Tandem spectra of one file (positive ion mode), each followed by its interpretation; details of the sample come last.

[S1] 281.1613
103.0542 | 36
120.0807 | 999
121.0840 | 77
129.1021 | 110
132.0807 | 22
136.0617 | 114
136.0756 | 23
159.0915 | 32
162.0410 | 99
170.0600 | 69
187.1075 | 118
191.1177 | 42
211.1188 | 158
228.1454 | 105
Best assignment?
Fragments with one fitting formula: 120.0807 C8H10N+. Commonly read as 120.0807 (phenylalanine immonium), though other structures fit. Formula candidates: C13H21N4O3+, score 0.09. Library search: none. tR 1.0 min.

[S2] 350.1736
120.0808 | 43 (C8H10N+)
127.0864 | 44 (C6H11N2O+)
129.1021 | 45 (C6H13N2O+)
132.0807 | 28
136.0756 | 27
138.0549 | 999 (C7H8NO2+)
139.0582 | 43
147.1128 | 34
155.0815 | 35
169.0607 | 34
173.0921 | 30
177.1021 | 38
186.0871 | 27
187.0864 | 24
191.0845 | 35
202.0531 | 312 (C8H12NO3S+)
215.1390 | 48 (C10H19N2O3+)
216.1132 | 28
219.0797 | 290 (C8H15N2O3S+)
279.1370 | 99 (C11H23N2O4S+)
286.1759 | 200 (C13H24N3O4+)
350.1742 | 30 (C14H28N3O5S+ precursor)
Annotation?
Likely formula C14H27N3O5S ([M+H]+, ion C14H28N3O5S+). (p = 0.78). tR 1.0 min.

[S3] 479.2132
120.0807 | 72 (C8H10N+)
129.1021 | 71 (C6H13N2O+)
136.0756 | 71 (C8H10NO+)
138.0549 | 29
147.0763 | 56 (C5H11N2O3+)
171.0764 | 25
173.0919 | 40
187.0715 | 24
187.1076 | 999 (C8H15N2O3+)
188.1111 | 41
195.0763 | 27
196.0602 | 23
203.1025 | 125 (C8H15N2O4+)
219.0794 | 46
233.1317 | 27
245.1131 | 171 (C10H17N2O5+)
247.0742 | 32
247.1077 | 62 (C13H15N2O3+)
259.0745 | 90 (C18H11O2+)
265.1181 | 135 (C13H17N2O4+)
277.0850 | 28
279.1343 | 24
Which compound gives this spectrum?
Tentative composition C22H31N4O8+. (p = 0.59). tR 1.0 min.
Ranked candidates for C22H30N4O8 [M+H]+: CC(NC(=O)C1CCCN1C(=O)C(Cc1ccc(O)cc1)NC(=O)C(N)CCC(=O)O)C(=O)O (in silico): 0.05; CC(NC(=O)C1CCCN1C(=O)C(CCC(=O)O)NC(=O)C(N)Cc1ccc(O)cc1)C(=O)O (in silico): 0.03; CC(NC(=O)C1CCCN1C(=O)C(Cc1ccc(O)cc1)NC(=O)CCC(N)C(=O)O)C(=O)O (in silico): 0.03; not listed: 0.89

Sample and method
Organism or sample type: Streptomyces sp.
Mass spectrometer: Q Exactive
Extract: methanol
Material: culture extract
Method: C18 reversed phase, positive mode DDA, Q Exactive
Time: 14 days
Medium: ISP-2 agar
Data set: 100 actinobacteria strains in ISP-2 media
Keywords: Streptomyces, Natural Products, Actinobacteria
